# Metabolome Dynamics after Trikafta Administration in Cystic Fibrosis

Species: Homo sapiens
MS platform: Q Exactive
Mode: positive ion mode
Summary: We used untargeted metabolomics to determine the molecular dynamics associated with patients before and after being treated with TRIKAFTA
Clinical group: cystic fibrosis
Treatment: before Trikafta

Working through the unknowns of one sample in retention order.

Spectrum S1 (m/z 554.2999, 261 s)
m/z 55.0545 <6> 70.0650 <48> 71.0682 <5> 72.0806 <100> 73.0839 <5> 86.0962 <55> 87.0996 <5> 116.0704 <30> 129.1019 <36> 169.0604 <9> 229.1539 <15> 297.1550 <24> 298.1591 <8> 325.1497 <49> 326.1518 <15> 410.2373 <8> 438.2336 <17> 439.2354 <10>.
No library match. No formula scored well. Low-mass fragments fit 116.0704 C5H10NO2+, 86.0962 C5H12N+, 72.0806 C4H10N+, 70.0650 C4H8N+, 55.0545 C4H7+.

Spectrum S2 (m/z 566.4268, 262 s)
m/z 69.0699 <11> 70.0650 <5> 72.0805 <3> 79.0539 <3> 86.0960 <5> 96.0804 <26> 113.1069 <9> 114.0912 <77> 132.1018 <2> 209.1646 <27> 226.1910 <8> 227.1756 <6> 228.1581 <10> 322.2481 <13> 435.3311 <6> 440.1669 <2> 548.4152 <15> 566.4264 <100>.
Tentative composition C30H56N5O5+. Class: Lactams. Estimated probability 0.59.
Peaks: 69.0699 C5H9+; 70.0650 C4H8N+; 72.0805 C4H10N+; 79.0539 C6H7+; 86.0960 C5H12N+; 96.0804 C6H10N+; 113.1069 C6H13N2+; 114.0912 C6H12NO+; 209.1646 C12H21N2O+; 226.1910 C12H24N3O+; 227.1756 C12H23N2O2+; 322.2481 C18H32N3O2+; 435.3311 C24H43N4O3+; 548.4152 C30H54N5O4+; 566.4264 precursor
Possible structures for C30H55N5O5 [M+H]+ (probability): O=C1CCCCCNC(=O)CCCCCNC(=O)CCCCCNC(=O)CCCCCNC(=O)CCCCCN1 (0.48); none of these (0.52)

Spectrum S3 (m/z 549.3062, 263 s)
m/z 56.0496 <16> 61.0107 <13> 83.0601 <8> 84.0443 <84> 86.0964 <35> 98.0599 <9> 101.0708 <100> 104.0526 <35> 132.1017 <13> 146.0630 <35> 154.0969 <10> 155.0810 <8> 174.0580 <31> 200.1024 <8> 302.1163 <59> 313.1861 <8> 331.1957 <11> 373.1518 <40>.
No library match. No formula scored well. Low-mass fragments fit 101.0708 C4H9N2O+, 86.0964 C5H12N+, 84.0443 C4H6NO+, 83.0601 C4H7N2+, 56.0496 C3H6N+.

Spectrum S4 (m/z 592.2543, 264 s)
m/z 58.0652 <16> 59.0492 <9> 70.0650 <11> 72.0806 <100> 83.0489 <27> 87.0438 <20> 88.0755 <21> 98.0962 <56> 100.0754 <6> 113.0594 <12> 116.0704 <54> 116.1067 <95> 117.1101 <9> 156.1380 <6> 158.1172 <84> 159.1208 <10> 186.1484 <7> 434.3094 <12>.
Tentative composition C26H38N7O7S+. This ion alone may not settle the call. Estimated probability 0.88.
Peaks: 58.0652 C3H8N+; 59.0492 C3H7O+; 70.0650 C4H8N+; 72.0806 C4H10N+; 83.0489 C5H7O+; 87.0438 C4H7O2+; 88.0755 C4H10NO+; 98.0962 C6H12N+; 100.0754 C5H10NO+; 113.0594 C6H9O2+; 116.0704 C5H10NO2+; 116.1067 C6H14NO+; 156.1380 C9H18NO+; 158.1172 C8H16NO2+; 186.1484 C10H20NO2+

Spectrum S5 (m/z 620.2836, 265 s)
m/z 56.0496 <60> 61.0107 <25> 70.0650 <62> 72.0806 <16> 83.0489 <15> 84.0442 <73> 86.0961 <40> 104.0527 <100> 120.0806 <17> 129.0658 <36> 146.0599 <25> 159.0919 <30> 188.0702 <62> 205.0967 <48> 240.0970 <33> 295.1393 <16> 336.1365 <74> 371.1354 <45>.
Tentative composition C28H42N7O7S+. Estimated probability 0.69.
Peaks: 56.0496 C3H6N+; 61.0107 C2H5S+; 70.0650 C4H8N+; 72.0806 C4H10N+; 83.0489 C5H7O+; 84.0442 C4H6NO+; 86.0961 C5H12N+; 104.0527 C4H10NS+; 120.0806 C8H10N+; 129.0658 C5H9N2O2+; 146.0599 C9H8NO+; 159.0919 C10H11N2+; 205.0967 C11H13N2O2+; 295.1393 C13H19N4O4+

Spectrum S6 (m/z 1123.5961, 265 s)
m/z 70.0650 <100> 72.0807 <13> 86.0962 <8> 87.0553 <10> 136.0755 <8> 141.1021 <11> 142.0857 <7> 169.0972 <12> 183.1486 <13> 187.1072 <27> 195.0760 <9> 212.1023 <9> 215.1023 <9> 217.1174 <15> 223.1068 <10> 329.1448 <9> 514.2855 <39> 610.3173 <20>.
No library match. No formula scored well. Low-mass fragments fit 87.0553 C3H7N2O+, 86.0962 C5H12N+, 72.0807 C4H10N+, 70.0650 C4H8N+.

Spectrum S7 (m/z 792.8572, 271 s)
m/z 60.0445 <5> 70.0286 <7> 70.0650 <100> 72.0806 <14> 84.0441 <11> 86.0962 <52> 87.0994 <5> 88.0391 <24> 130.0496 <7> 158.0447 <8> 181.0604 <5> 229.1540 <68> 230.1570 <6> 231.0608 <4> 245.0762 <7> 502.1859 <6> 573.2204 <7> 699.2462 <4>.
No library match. No formula scored well. Low-mass fragments fit 130.0496 C5H8NO3+, 88.0391 C3H6NO2+, 86.0962 C5H12N+, 84.0441 C4H6NO+, 72.0806 C4H10N+, 70.0650 C4H8N+, 70.0286 C3H4NO+.

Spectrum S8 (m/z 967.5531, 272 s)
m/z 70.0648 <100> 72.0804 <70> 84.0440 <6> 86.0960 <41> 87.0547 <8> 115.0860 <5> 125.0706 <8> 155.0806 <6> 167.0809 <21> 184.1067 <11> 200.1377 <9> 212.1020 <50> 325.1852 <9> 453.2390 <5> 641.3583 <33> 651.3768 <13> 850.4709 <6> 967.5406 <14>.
Tentative composition C43H75N12O13+. Estimated probability 0.70.
Peaks: 70.0648 C4H8N+; 72.0804 C4H10N+; 84.0440 C4H6NO+; 86.0960 C5H12N+; 87.0547 C3H7N2O+; 115.0860 C5H11N2O+; 125.0706 C6H9N2O+; 155.0806 C7H11N2O2+; 167.0809 C8H11N2O2+

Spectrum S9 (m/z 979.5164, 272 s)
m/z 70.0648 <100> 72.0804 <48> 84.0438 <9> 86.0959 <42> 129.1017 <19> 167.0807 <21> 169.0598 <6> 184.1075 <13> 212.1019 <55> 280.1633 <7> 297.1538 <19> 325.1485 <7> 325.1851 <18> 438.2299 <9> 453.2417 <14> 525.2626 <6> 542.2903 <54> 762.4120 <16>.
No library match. No formula scored well. Low-mass fragments fit 86.0959 C5H12N+, 72.0804 C4H10N+, 70.0648 C4H8N+.

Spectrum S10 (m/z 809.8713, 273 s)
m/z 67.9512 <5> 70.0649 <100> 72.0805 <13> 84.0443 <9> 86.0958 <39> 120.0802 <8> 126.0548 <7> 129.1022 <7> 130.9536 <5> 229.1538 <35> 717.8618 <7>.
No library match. No formula scored well. Low-mass fragments fit 86.0958 C5H12N+, 84.0443 C4H6NO+, 72.0805 C4H10N+, 70.0649 C4H8N+.

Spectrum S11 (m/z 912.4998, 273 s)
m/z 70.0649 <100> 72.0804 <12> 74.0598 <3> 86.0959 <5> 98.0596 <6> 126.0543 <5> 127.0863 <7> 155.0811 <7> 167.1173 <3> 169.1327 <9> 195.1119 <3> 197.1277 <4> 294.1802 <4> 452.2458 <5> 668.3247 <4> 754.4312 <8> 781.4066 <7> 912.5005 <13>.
C41H70N9O14+; most likely C41H69N9O14 as [M+H]+. No structure assigned. Class: Polypeptides. Estimated probability 0.88.
Peaks: 70.0649 C4H8N+; 72.0804 C4H10N+; 86.0959 C5H12N+; 98.0596 C5H8NO+; 126.0543 C6H8NO2+; 127.0863 C6H11N2O+; 155.0811 C7H11N2O2+; 169.1327 C9H17N2O+; 197.1277 C10H17N2O2+; 912.5005 precursor

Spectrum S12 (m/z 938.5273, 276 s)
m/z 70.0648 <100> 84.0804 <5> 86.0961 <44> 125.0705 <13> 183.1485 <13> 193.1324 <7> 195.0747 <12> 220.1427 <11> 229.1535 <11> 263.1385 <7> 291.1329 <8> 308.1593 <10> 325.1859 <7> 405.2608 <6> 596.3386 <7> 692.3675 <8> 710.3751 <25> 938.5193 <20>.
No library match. No formula scored well. Low-mass fragments fit 86.0961 C5H12N+, 84.0804 C5H10N+, 70.0648 C4H8N+.

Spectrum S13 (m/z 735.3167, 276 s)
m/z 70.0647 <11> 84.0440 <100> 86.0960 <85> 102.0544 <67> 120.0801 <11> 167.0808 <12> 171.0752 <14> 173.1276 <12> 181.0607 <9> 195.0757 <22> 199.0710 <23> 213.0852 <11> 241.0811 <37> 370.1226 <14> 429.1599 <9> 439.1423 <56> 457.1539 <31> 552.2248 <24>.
C33H47N6O13+; most likely C33H46N6O13 as [M+H]+. No structure assigned. Class: Polypeptides. Estimated probability 0.89.
Peaks: 70.0647 C4H8N+; 84.0440 C4H6NO+; 86.0960 C5H12N+; 102.0544 C4H8NO2+; 120.0801 C8H10N+; 167.0808 C8H11N2O2+; 173.1276 C8H17N2O2+; 181.0607 C8H9N2O3+; 195.0757 C9H11N2O3+; 552.2248 C30H34NO9+
Possible structures for C33H46N6O13 [M+H]+ (probability): CC(C)CC(NC(=O)C(CO)NC(=O)C(CCC(=O)O)NC(=O)C(CCC(=O)O)NC(=O)C1CCC(=O)N1)C(=O)NC(Cc1ccccc1)C(=O)O (in silico) (0.15); none of these (0.85)

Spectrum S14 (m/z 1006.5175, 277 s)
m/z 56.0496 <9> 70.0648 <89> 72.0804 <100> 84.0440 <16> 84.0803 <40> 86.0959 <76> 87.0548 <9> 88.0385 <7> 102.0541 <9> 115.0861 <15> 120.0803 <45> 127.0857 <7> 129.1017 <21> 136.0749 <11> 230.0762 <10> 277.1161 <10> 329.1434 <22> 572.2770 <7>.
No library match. No formula scored well. Low-mass fragments fit 115.0861 C5H11N2O+, 102.0541 C4H8NO2+, 88.0385 C3H6NO2+, 87.0548 C3H7N2O+, 86.0959 C5H12N+, 84.0803 C5H10N+, 72.0804 C4H10N+, 70.0648 C4H8N+, 56.0496 C3H6N+.

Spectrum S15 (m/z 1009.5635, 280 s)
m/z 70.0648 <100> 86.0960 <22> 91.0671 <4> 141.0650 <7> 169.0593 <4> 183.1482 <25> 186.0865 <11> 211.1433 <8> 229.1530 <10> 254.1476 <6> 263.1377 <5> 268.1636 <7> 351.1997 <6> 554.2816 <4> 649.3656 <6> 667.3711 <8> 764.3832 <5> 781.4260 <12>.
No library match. No formula scored well. Low-mass fragments fit 86.0960 C5H12N+, 70.0648 C4H8N+.

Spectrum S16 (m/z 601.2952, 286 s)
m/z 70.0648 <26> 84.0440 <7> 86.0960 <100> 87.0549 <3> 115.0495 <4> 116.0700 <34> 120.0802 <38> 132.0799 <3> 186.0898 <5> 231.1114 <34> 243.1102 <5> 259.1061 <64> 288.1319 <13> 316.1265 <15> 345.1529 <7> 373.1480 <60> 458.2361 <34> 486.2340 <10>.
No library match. No formula scored well. Low-mass fragments fit 116.0700 C5H10NO2+, 86.0960 C5H12N+, 70.0648 C4H8N+.

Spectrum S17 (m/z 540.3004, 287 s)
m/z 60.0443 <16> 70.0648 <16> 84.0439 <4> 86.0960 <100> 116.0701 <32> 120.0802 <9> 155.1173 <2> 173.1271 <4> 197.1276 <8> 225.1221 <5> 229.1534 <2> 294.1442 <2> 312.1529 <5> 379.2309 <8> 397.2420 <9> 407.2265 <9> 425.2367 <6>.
C25H42N5O8+; most likely C25H41N5O8 as [M+H]+. No structure assigned. Class: Polypeptides. Estimated probability 0.82.
Peaks: 60.0443 C2H6NO+; 70.0648 C4H8N+; 84.0439 C4H6NO+; 86.0960 C5H12N+; 116.0701 C5H10NO2+; 120.0802 C8H10N+; 197.1276 C10H17N2O2+; 225.1221 C11H17N2O3+; 407.2265 C20H31N4O5+; 425.2367 C20H33N4O6+

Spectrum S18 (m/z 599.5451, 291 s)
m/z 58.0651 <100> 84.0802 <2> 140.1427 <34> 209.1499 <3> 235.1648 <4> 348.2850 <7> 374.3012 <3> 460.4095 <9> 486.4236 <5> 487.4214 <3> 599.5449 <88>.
Tentative composition C35H67N8+. Estimated probability 0.70.
Peaks: 58.0651 C3H8N+; 140.1427 C9H18N+; 235.1648 C11H19N6+; 348.2850 C18H34N7+; 460.4095 C26H50N7+; 486.4236 C28H52N7+; 599.5449 precursor
Possible structures for C35H66N8 [M+H]+ (probability): CC(C)(C)CC(C)(C)Nc1nc2nc(n1)N(C1CC(C)(C)NC(C)(C)C1)CCCCCCN2C1CC(C)(C)NC(C)(C)C1 (0.16); Cc1nc(NC2CCCCC2)nc(N(CCCCCCN(C)C2CC(C)(C)NC(C)(C)C2)C2CC(C)(C)NC(C)(C)C2)n1 (0.10); none of these (0.74)

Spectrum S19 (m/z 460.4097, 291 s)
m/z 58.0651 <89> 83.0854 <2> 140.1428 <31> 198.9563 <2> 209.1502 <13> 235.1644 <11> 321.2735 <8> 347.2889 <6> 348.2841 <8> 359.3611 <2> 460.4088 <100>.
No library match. No formula scored well. Low-mass fragments fit 140.1428 C9H18N+, 58.0651 C3H8N+.

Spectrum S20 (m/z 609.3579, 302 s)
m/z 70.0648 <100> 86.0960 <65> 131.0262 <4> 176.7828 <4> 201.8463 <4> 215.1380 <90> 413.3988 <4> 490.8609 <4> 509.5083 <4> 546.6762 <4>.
C29H49N6O8+; most likely C29H48N6O8 as [M+H]+. No structure assigned. Estimated probability 0.79.
Peaks: 70.0648 C4H8N+; 86.0960 C5H12N+; 215.1380 C10H19N2O3+

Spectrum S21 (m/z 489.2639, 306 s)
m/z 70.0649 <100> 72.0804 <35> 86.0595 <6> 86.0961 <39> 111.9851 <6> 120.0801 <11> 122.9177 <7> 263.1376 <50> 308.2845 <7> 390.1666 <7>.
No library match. Tentative formulas, best first: C23H41N2O7S+ (score 0.09, explains 88%). Low-mass fragments fit 86.0961 C5H12N+, 86.0595 C4H8NO+, 72.0804 C4H10N+, 70.0649 C4H8N+.

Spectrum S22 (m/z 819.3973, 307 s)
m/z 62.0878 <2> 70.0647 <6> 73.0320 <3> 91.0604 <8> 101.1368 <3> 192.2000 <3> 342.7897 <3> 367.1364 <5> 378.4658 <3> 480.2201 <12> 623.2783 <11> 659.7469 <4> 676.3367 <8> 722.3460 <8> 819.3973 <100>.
C39H56N8NaO10+; most likely C39H56N8O10 as [M+Na]+. No structure assigned. Class: Polypeptides. This ion alone may not settle the call. Estimated probability 0.87.
Peaks: 70.0647 C4H8N+; 819.3973 precursor

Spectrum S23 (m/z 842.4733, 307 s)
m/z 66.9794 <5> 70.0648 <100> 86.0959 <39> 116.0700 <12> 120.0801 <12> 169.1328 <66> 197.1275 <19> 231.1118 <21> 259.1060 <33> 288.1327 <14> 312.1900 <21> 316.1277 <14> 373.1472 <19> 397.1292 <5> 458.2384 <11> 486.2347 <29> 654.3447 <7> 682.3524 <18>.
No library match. No formula scored well. Low-mass fragments fit 116.0700 C5H10NO2+, 86.0959 C5H12N+, 70.0648 C4H8N+.

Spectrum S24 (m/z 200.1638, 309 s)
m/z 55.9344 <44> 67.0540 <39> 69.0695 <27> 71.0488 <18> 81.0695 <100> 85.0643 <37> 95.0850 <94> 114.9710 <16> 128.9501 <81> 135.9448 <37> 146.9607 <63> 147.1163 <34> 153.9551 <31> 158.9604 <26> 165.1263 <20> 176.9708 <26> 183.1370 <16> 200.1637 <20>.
Tentative composition C11H22NO2+. Estimated probability 0.88.
Peaks: 67.0540 C5H7+; 69.0695 C5H9+; 71.0488 C4H7O+; 81.0695 C6H9+; 85.0643 C5H9O+; 95.0850 C7H11+; 147.1163 C11H15+; 165.1263 C11H17O+; 183.1370 C11H19O2+; 200.1637 precursor

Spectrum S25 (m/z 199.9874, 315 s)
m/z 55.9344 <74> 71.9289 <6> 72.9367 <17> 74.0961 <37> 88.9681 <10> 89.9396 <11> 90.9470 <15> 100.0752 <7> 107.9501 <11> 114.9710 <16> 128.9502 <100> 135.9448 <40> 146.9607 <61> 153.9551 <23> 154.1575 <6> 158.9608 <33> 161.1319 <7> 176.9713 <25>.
Likely inorganic or metal-containing ion. Estimated probability 0.80.
